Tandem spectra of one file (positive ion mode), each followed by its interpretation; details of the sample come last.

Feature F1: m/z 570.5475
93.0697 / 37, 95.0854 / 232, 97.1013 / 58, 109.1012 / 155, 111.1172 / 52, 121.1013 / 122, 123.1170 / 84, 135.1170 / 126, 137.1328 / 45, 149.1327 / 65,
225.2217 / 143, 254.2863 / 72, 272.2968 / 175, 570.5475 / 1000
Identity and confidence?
By mass alone: 149.1327 C11H17+, 137.1328 C10H17+, 135.1170 C10H15+, 123.1170 C9H15+, 121.1013 C9H13+, 111.1172 C8H15+, 109.1012 C8H13+, 97.1013 C7H13+, 95.0854 C7H11+, 93.0697 C7H9+. Formula: undetermined. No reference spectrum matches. tR 15.6 min.

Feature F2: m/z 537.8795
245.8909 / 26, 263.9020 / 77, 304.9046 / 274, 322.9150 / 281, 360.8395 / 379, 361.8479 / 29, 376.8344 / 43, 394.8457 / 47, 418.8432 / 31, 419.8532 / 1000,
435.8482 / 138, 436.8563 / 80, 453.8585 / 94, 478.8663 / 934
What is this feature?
Likely inorganic or metal-containing ion. tR 15.6 min.

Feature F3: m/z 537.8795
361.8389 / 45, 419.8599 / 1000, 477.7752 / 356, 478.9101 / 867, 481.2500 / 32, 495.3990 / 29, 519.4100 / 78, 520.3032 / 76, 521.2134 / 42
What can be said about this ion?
Likely inorganic or metal-containing ion. This scan alone may not settle the call. tR 15.6 min.

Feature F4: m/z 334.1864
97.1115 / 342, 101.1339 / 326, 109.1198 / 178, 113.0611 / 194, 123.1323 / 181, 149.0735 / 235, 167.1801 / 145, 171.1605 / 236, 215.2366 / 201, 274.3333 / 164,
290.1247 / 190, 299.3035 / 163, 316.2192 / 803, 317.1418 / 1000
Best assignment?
By mass alone: 171.1605 C8H19N4+. Formula: undetermined. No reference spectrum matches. tR 15.6 min.

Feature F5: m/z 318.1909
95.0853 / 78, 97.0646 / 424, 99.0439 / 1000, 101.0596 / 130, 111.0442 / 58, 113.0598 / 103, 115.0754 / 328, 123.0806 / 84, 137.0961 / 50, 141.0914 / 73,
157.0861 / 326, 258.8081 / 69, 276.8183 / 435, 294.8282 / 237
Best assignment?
Ion C15H28NO6+, likely [M+NH4]+ of C15H24O6; structure open. tR 15.7 min.
Annotated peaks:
  m/z 95.0853 C7H11+
  m/z 97.0646 C6H9O+
  m/z 99.0439 C5H7O2+
  m/z 101.0596 C5H9O2+
  m/z 111.0442 C6H7O2+
  m/z 113.0598 C6H9O2+
  m/z 115.0754 C6H11O2+
  m/z 123.0806 C8H11O+
  m/z 137.0961 C9H13O+
  m/z 141.0914 C8H13O2+
  m/z 157.0861 C8H13O3+

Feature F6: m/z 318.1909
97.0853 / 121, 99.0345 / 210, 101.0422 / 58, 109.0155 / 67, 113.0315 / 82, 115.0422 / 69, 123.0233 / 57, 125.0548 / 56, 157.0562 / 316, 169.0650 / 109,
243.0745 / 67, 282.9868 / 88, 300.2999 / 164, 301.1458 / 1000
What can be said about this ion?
Composition C15H28NO6+; not identified further. This scan alone may not settle the call. Some main peaks are unassigned, so the spectrum may be mixed. tR 15.7 min.

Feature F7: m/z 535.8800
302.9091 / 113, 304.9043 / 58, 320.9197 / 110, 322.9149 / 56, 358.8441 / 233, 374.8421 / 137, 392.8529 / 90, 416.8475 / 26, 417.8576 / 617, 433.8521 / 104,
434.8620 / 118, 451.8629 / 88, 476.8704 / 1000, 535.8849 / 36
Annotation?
Likely inorganic or metal-containing ion. tR 15.7 min.

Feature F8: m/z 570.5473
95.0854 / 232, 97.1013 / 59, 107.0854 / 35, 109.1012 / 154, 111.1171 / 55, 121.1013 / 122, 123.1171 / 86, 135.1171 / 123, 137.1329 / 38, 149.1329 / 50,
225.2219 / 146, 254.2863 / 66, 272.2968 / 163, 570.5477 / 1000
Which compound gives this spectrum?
By mass alone: 149.1329 C11H17+, 137.1329 C10H17+, 135.1171 C10H15+, 123.1171 C9H15+, 121.1013 C9H13+, 111.1171 C8H15+, 109.1012 C8H13+, 107.0854 C8H11+, 97.1013 C7H13+, 95.0854 C7H11+. Formula: undetermined. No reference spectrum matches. tR 15.7 min.

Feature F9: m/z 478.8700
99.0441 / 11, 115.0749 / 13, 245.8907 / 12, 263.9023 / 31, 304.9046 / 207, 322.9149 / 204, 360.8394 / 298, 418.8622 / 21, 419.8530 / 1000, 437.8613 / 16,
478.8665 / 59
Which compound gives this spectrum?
Likely inorganic or metal-containing ion. tR 15.7 min.

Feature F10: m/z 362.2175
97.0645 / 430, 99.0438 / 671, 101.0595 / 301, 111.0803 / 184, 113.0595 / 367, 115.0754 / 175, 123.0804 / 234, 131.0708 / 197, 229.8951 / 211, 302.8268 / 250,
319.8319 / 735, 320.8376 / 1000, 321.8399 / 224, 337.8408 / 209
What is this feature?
Ion C17H32NO7+, likely [M+NH4]+ of C17H28O7; structure open. This scan alone may not settle the call. tR 15.8 min.
Annotated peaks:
  m/z 97.0645 C6H9O+
  m/z 99.0438 C5H7O2+
  m/z 101.0595 C5H9O2+
  m/z 111.0803 C7H11O+
  m/z 113.0595 C6H9O2+
  m/z 115.0754 C6H11O2+
  m/z 123.0804 C8H11O+
  m/z 131.0708 C6H11O3+

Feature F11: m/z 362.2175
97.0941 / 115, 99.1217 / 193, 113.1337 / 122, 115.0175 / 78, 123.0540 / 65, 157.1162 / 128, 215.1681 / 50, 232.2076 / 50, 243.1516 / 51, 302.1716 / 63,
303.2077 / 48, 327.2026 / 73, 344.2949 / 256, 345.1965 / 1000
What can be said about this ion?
Composition C17H32NO7+; not identified further. This scan alone may not settle the call. tR 15.8 min.

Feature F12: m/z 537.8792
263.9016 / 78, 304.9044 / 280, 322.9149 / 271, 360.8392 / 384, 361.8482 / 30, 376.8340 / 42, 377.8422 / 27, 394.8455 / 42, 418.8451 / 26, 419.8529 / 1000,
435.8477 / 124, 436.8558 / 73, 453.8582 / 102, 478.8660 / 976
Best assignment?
Likely inorganic or metal-containing ion. tR 15.8 min.

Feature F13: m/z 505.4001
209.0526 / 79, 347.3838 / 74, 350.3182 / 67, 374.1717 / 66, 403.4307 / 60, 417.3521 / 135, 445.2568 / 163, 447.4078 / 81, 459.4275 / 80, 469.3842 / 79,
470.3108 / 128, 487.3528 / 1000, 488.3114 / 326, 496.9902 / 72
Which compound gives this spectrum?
Ion formula probably C30H53N2O4+. This scan alone may not settle the call. tR 15.9 min.

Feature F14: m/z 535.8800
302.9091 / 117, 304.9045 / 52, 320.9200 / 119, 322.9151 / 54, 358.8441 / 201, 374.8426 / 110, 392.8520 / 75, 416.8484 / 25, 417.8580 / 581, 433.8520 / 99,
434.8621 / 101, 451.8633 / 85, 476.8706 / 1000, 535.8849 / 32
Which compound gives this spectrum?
Likely inorganic or metal-containing ion. tR 15.9 min.

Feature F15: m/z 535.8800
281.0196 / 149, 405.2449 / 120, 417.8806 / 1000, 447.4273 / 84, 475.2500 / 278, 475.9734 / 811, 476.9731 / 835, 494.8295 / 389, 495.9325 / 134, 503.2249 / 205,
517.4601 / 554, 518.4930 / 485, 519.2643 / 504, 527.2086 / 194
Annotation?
Likely inorganic or metal-containing ion. This scan alone may not settle the call. tR 15.9 min.

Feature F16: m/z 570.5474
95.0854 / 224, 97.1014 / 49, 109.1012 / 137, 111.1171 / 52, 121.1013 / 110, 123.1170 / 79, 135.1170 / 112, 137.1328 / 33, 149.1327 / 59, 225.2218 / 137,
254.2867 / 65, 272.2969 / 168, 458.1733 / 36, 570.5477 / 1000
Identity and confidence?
By mass alone: 149.1327 C11H17+, 137.1328 C10H17+, 135.1170 C10H15+, 123.1170 C9H15+, 121.1013 C9H13+, 111.1171 C8H15+, 109.1012 C8H13+, 97.1014 C7H13+, 95.0854 C7H11+. Formula: undetermined. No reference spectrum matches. tR 15.9 min.

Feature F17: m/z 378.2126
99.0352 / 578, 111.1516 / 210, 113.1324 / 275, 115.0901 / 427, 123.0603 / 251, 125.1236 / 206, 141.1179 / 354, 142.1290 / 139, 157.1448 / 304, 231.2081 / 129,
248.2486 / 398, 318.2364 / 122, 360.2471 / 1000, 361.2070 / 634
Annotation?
By mass alone: 157.1448 C7H17N4+, 113.1324 C8H17+. Formula: undetermined. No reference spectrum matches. tR 15.9 min.

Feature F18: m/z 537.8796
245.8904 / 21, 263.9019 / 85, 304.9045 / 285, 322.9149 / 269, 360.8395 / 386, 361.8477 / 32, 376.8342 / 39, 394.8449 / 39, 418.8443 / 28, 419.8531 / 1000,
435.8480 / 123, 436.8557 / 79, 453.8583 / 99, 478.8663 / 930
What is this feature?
Likely inorganic or metal-containing ion. tR 15.9 min.

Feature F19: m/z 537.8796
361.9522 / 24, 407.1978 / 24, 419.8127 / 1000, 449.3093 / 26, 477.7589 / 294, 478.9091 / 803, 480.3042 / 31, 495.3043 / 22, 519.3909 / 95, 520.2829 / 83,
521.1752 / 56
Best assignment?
Likely inorganic or metal-containing ion. This scan alone may not settle the call. tR 16.0 min.

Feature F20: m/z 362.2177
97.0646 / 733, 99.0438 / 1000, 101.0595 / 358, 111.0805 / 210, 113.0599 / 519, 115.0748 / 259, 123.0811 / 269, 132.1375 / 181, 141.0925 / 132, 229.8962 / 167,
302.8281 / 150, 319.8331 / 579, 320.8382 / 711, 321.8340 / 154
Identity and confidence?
Ion C17H32NO7+, likely [M+NH4]+ of C17H28O7; structure open. This scan alone may not settle the call. tR 16.0 min.
Annotated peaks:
  m/z 97.0646 C6H9O+
  m/z 99.0438 C5H7O2+
  m/z 101.0595 C5H9O2+
  m/z 111.0805 C7H11O+
  m/z 113.0599 C6H9O2+
  m/z 115.0748 C6H11O2+
  m/z 123.0811 C8H11O+

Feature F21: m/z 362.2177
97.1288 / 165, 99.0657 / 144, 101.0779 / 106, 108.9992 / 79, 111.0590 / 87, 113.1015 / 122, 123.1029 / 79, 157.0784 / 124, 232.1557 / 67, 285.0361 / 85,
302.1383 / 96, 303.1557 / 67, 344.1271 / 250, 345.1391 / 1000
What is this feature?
Composition C17H32NO7+; not identified further. This scan alone may not settle the call. tR 16.0 min.

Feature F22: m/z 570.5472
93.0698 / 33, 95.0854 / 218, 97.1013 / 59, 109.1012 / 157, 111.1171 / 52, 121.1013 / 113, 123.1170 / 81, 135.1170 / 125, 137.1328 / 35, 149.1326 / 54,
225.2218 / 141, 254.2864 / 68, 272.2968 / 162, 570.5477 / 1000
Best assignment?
By mass alone: 149.1326 C11H17+, 137.1328 C10H17+, 135.1170 C10H15+, 123.1170 C9H15+, 121.1013 C9H13+, 111.1171 C8H15+, 109.1012 C8H13+, 97.1013 C7H13+, 95.0854 C7H11+, 93.0698 C7H9+. Formula: undetermined. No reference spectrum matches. tR 16.1 min.

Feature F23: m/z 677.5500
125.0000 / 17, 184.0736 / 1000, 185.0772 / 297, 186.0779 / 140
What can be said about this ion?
Ion formula probably C37H76N2O6P+. What was isolated is the M+2 isotope of that ion. tR 16.1 min.

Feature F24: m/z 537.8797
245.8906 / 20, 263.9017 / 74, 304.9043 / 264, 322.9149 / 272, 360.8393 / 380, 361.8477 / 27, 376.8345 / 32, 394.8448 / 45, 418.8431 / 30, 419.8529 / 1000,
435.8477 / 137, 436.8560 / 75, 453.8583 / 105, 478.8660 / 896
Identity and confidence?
Likely inorganic or metal-containing ion. tR 16.1 min.

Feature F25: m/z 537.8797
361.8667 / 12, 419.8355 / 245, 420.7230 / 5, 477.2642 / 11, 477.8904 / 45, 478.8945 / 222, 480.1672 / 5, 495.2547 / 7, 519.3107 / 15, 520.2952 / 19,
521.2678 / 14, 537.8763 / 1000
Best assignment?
Likely inorganic or metal-containing ion. tR 16.1 min.

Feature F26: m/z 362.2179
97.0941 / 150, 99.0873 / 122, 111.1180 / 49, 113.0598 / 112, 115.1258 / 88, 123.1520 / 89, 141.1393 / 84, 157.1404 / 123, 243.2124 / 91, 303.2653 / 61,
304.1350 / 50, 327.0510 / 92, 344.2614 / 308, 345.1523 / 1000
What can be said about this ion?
Composition C17H32NO7+; not identified further. This scan alone may not settle the call. tR 16.2 min.

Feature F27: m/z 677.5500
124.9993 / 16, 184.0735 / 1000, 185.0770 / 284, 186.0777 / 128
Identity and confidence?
Ion formula probably C37H76N2O6P+. What was isolated is the M+2 isotope of that ion. tR 16.2 min.

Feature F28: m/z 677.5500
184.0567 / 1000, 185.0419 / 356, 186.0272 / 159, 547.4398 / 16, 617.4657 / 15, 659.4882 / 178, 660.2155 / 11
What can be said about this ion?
Ion formula probably C37H76N2O6P+. What was isolated is the M+2 isotope of that ion. tR 16.2 min.

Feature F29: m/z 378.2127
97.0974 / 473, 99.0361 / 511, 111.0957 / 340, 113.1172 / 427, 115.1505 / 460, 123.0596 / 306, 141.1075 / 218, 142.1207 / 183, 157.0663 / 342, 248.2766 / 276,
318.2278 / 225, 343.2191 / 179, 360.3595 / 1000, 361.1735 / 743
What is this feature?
Ion formula probably C17H32NO8+. This scan alone may not settle the call. tR 16.3 min.

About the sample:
Mass spectrometer: LTQ Velos ETD
Study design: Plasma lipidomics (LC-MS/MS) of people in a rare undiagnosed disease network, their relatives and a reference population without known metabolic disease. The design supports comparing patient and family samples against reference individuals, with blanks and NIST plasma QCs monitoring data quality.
Run type: pooled QC
Method: LC-MS/MS lipidomics positive mode
Data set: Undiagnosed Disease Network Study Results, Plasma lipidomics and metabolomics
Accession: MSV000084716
